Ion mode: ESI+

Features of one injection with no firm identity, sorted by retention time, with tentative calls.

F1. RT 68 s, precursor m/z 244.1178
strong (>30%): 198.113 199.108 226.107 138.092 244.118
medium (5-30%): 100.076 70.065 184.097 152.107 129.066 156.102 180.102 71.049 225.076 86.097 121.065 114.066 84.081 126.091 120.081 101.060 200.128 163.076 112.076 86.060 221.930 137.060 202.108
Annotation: C11H18NO5+; most likely C11H17NO5 as [M+H]+. No structure assigned. Class: Carboxylic acids and derivatives.
Candidates for C11H17NO5 [M+H]+, with the chance of each: 0.11 CC(C)C(NC(=O)CC=CCC(=O)O)C(=O)O (in silico); 0.89 other
Peaks: m/z 70.065 C4H8N+; m/z 71.049 C4H7O+; m/z 84.081 C5H10N+; m/z 86.060 C4H8NO+; m/z 86.097 C5H12N+; m/z 100.076 C5H10NO+; m/z 101.060 C5H9O2+; m/z 112.076 C6H10NO+; m/z 120.081 C8H10N+; m/z 121.065 C8H9O+; m/z 126.091 C7H12NO+; m/z 137.060 C8H9O2+; m/z 138.092 C8H12NO+; m/z 152.107 C9H14NO+; m/z 156.102 C8H14NO2+; m/z 163.076 C10H11O2+; m/z 180.102 C10H14NO2+; m/z 184.097 C9H14NO3+; m/z 198.113 C10H16NO3+; m/z 200.128 C10H18NO3+; m/z 202.108 C9H16NO4+; m/z 226.107 C11H16NO4+; m/z 244.118 precursor

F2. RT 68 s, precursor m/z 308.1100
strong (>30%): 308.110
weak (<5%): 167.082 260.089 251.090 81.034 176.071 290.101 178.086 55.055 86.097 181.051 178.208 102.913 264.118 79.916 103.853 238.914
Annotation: Ion formula probably C13H19NNaO6+. This scan alone may not settle the call.
Peaks: m/z 55.055 C4H7+; m/z 81.034 C5H5O+; m/z 86.097 C5H12N+; m/z 176.071 C10H10NO2+; m/z 178.086 C10H12NO2+; m/z 181.051 C9H9O4+; m/z 260.089 C12H15NNaO4+; m/z 290.101 C13H17NNaO5+; m/z 308.110 precursor

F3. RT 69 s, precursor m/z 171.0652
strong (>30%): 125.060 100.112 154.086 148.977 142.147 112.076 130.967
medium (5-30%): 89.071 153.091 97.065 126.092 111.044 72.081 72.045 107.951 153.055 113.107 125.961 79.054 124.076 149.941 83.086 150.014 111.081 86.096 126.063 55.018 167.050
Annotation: C8H11O4+; most likely C8H10O4 as [M+H]+. No structure assigned. Some main peaks are unassigned, so the spectrum may be mixed.

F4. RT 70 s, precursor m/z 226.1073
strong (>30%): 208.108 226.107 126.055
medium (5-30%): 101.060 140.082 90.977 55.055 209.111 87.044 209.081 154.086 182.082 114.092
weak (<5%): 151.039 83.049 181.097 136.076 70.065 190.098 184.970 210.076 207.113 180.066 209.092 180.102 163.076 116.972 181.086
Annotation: Ion formula probably C11H16NO4+.

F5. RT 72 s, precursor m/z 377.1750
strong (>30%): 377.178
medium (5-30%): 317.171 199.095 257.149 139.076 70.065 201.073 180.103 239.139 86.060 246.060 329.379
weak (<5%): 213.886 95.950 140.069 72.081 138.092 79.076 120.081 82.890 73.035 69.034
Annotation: Fragments with one fitting formula: 139.076 C8H11O2+, 138.092 C8H12NO+, 120.081 C8H10N+, 86.060 C4H8NO+, 72.081 C4H10N+, 70.065 C4H8N+, 69.034 C4H5O+. Commonly read as 120.081 (phenylalanine immonium), 70.065 (proline immonium), though other structures fit.

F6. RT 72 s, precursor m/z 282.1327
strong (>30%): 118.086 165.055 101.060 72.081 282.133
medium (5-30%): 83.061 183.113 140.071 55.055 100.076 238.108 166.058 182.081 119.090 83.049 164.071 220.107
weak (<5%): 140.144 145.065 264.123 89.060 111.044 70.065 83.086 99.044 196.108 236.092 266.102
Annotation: Ion formula probably C14H20NO5+.
Peaks: m/z 55.055 C4H7+; m/z 72.081 C4H10N+; m/z 83.049 C5H7O+; m/z 89.060 C4H9O2+; m/z 100.076 C5H10NO+; m/z 101.060 C5H9O2+; m/z 111.044 C6H7O2+; m/z 118.086 C5H12NO2+; m/z 140.071 C7H10NO2+; m/z 145.065 C10H9O+; m/z 164.071 C9H10NO2+; m/z 165.055 C9H9O3+; m/z 182.081 C9H12NO3+; m/z 238.108 C12H16NO4+; m/z 264.123 C14H18NO4+; m/z 282.133 precursor

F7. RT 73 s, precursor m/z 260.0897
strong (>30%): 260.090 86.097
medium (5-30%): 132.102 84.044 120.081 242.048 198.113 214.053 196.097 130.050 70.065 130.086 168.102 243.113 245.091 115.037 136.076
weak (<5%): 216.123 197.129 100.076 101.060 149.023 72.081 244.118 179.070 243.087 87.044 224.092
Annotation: Fragments with one fitting formula: 136.076 C8H10NO+, 132.102 C6H14NO2+, 130.086 C6H12NO2+, 130.050 C5H8NO3+, 120.081 C8H10N+, 101.060 C5H9O2+, 100.076 C5H10NO+, 87.044 C4H7O2+, 86.097 C5H12N+, 84.044 C4H6NO+, 72.081 C4H10N+, 70.065 C4H8N+. Commonly read as 120.081 (phenylalanine immonium), 86.097 (leucine or isoleucine immonium), 84.044 (glutamate or glutamine fragment), though other structures fit. Formula candidates: C7H19NO7P+ (score 0.09, explains 46%).

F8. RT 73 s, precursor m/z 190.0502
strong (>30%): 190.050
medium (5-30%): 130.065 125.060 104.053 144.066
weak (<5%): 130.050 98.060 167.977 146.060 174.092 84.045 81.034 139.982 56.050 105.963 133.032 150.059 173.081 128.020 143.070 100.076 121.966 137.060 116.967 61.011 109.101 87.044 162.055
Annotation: Ion formula probably C10H8NO3+. The call may need more than this one scan.

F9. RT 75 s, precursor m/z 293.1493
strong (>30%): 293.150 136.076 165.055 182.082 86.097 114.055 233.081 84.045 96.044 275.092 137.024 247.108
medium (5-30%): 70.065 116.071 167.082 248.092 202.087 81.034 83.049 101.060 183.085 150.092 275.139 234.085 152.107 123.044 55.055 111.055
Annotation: Ion formula probably C15H21N2O4+. This scan alone may not settle the call.
Peaks: m/z 55.055 C4H7+; m/z 70.065 C4H8N+; m/z 81.034 C5H5O+; m/z 83.049 C5H7O+; m/z 84.045 C4H6NO+; m/z 86.097 C5H12N+; m/z 96.044 C5H6NO+; m/z 101.060 C5H9O2+; m/z 111.055 C5H7N2O+; m/z 114.055 C5H8NO2+; m/z 116.071 C5H10NO2+; m/z 123.044 C7H7O2+; m/z 136.076 C8H10NO+; m/z 137.024 C7H5O3+; m/z 150.092 C9H12NO+; m/z 152.107 C9H14NO+; m/z 165.055 C9H9O3+; m/z 167.082 C8H11N2O2+; m/z 182.082 C9H12NO3+; m/z 202.087 C12H12NO2+; m/z 233.081 C13H13O4+; m/z 247.108 C13H15N2O3+; m/z 248.092 C13H14NO4+; m/z 275.139 C15H19N2O3+; m/z 293.150 precursor

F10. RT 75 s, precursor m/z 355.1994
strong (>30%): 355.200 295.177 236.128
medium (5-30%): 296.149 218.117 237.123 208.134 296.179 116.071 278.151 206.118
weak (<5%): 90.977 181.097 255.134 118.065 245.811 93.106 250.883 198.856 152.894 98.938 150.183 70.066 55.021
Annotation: Fragments with one fitting formula: 118.065 C8H8N+, 116.071 C5H10NO2+.

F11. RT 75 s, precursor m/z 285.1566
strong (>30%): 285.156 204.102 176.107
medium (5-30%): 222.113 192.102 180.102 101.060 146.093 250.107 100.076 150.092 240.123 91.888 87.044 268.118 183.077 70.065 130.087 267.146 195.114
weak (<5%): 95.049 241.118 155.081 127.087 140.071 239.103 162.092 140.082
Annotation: Ion formula probably C12H21N4O4+. This scan alone may not settle the call.
Candidates for C12H20N4O4 [M+H]+, with the chance of each: 0.10 NCC(=O)N1CCCC1C(=O)NC(C=O)CCC(N)=O; 0.90 other
Peaks: m/z 70.065 C4H8N+; m/z 87.044 C4H7O2+; m/z 95.049 C6H7O+; m/z 100.076 C5H10NO+; m/z 101.060 C5H9O2+; m/z 127.087 C6H11N2O+; m/z 130.087 C6H12NO2+; m/z 140.071 C7H10NO2+; m/z 140.082 C6H10N3O+; m/z 146.093 C5H12N3O2+; m/z 150.092 C9H12NO+; m/z 155.081 C7H11N2O2+; m/z 162.092 C10H12NO+; m/z 176.107 C11H14NO+; m/z 180.102 C10H14NO2+; m/z 183.077 C8H11N2O3+; m/z 192.102 C11H14NO2+; m/z 195.114 C10H15N2O2+; m/z 239.103 C11H15N2O4+; m/z 267.146 C12H19N4O3+; m/z 285.156 precursor

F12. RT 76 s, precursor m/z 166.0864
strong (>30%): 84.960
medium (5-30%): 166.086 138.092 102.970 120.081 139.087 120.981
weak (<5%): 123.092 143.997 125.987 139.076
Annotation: The ion is C9H12NO2+. Some main peaks are unassigned, so the spectrum may be mixed.

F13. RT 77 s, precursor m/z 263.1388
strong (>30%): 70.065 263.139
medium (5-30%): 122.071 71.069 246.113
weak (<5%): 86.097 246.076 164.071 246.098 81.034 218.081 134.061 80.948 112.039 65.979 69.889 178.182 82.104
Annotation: Tentatively Prolylyphenylalanine, O=C(O)C(Cc1ccccc1)NC(=O)C1CCCN1 or a related isomer (C14H18N2O3, [M+H]+). Class: Carboxylic acids and derivatives.
Candidates for C14H18N2O3 [M+H]+, with the chance of each: 0.69 Prolylyphenylalanine, O=C(O)C(Cc1ccccc1)NC(=O)C1CCCN1; 0.31 other
Peaks: m/z 70.065 C4H8N+; m/z 86.097 C5H12N+; m/z 246.113 C14H16NO3+; m/z 263.139 precursor

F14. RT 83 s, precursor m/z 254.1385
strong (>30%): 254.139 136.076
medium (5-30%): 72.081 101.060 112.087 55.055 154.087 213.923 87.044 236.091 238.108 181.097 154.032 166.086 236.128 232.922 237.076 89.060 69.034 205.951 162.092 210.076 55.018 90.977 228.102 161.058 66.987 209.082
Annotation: C13H20NO4+; most likely C13H19NO4 as [M+H]+. No structure assigned.
Candidates for C13H19NO4 [M+H]+, with the chance of each: 0.31 9-Angeloylretronecine N-oxide, CC=C(C)C(=O)OCC1=CC[N+]2([O-])CCC(O)C12; 0.04 CC1CC(OCC2=C3CCCC3NC2=O)OC1O; 0.03 CC(C)=CC(=O)OCC1=CC[N+]2([O-])CCC(O)C12; 0.62 other
Peaks: m/z 55.018 C3H3O+; m/z 55.055 C4H7+; m/z 69.034 C4H5O+; m/z 72.081 C4H10N+; m/z 87.044 C4H7O2+; m/z 89.060 C4H9O2+; m/z 101.060 C5H9O2+; m/z 136.076 C8H10NO+; m/z 154.087 C8H12NO2+; m/z 162.092 C10H12NO+; m/z 166.086 C9H12NO2+; m/z 209.082 C11H13O4+; m/z 210.076 C10H12NO4+; m/z 236.128 C13H18NO3+; m/z 238.108 C12H16NO4+; m/z 254.139 precursor

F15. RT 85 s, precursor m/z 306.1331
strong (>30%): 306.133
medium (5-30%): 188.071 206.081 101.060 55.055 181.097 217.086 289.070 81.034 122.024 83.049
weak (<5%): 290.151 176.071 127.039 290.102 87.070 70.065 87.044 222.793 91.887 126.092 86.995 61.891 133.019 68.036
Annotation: Ion formula probably C16H20NO5+.
Peaks: m/z 55.055 C4H7+; m/z 70.065 C4H8N+; m/z 81.034 C5H5O+; m/z 83.049 C5H7O+; m/z 87.044 C4H7O2+; m/z 101.060 C5H9O2+; m/z 122.024 C6H4NO2+; m/z 126.092 C7H12NO+; m/z 127.039 C6H7O3+; m/z 176.071 C10H10NO2+; m/z 188.071 C11H10NO2+; m/z 206.081 C11H12NO3+; m/z 217.086 C13H13O3+; m/z 290.102 C15H16NO5+; m/z 306.133 precursor

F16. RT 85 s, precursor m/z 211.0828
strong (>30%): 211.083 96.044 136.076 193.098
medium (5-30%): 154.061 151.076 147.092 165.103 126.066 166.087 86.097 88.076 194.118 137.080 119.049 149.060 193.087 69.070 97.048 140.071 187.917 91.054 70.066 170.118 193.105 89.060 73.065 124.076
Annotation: Ion formula probably C8H11N4O3+.

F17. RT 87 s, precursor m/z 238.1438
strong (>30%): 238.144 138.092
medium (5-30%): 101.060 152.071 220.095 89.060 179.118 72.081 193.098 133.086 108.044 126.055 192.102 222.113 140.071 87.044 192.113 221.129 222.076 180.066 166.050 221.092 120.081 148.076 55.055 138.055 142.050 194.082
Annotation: C13H20NO3+; most likely C13H19NO3 as [M+H]+. No structure assigned.
Candidates for C13H19NO3 [M+H]+, with the chance of each: 0.28 7-Angelylretronecine, CC=C(C)C(=O)OC1CCN2CC=C(CO)C12; 0.11 CC=C(C)C(=O)OCC1=CCC2CCC(O)N12; 0.06 CC=C(C)C(=O)OCC1=CCN2CC(O)CC12; 0.05 CC=C(C)C(=O)OC1CC2C(CO)=CCN2C1; 0.04 5-hydroxy-N-[2-(4-hydroxyphenyl)ethyl]pentanamide, O=C(CCCCO)NCCc1ccc(O)cc1; 0.46 other
Peaks: m/z 55.055 C4H7+; m/z 72.081 C4H10N+; m/z 87.044 C4H7O2+; m/z 101.060 C5H9O2+; m/z 108.044 C6H6NO+; m/z 120.081 C8H10N+; m/z 126.055 C6H8NO2+; m/z 138.055 C7H8NO2+; m/z 138.092 C8H12NO+; m/z 140.071 C7H10NO2+; m/z 142.050 C6H8NO3+; m/z 148.076 C9H10NO+; m/z 152.071 C8H10NO2+; m/z 166.050 C8H8NO3+; m/z 180.066 C9H10NO3+; m/z 192.102 C11H14NO2+; m/z 222.113 C12H16NO3+; m/z 238.144 precursor

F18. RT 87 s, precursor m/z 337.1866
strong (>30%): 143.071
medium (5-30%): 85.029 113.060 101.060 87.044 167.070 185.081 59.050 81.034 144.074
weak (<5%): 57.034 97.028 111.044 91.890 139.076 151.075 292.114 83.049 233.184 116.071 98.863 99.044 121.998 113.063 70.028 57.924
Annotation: Fragments with one fitting formula: 143.071 C7H11O3+, 113.060 C6H9O2+, 101.060 C5H9O2+, 87.044 C4H7O2+, 85.029 C4H5O2+, 81.034 C5H5O+, 59.050 C3H7O+. Formula candidates: C16H25N4O4+ (score 0.32, explains 87%); C15H29O8+ (score 0.15, explains 84%).

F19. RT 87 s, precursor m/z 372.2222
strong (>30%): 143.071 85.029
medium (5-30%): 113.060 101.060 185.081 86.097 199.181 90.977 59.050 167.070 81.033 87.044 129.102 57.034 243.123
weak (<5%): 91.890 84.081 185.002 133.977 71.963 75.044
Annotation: Ion formula probably C15H34NO9+.
Candidates for C15H30O9 [M+NH4]+, with the chance of each: 0.14 CC(O)COCC1OC(O)C(OCC(C)O)C(OCC(C)O)C1O; 0.86 other
Peaks: m/z 57.034 C3H5O+; m/z 59.050 C3H7O+; m/z 75.044 C3H7O2+; m/z 81.033 C5H5O+; m/z 85.029 C4H5O2+; m/z 87.044 C4H7O2+; m/z 101.060 C5H9O2+; m/z 113.060 C6H9O2+; m/z 143.071 C7H11O3+; m/z 167.070 C9H11O3+; m/z 185.081 C9H13O4+; m/z 243.123 C12H19O5+
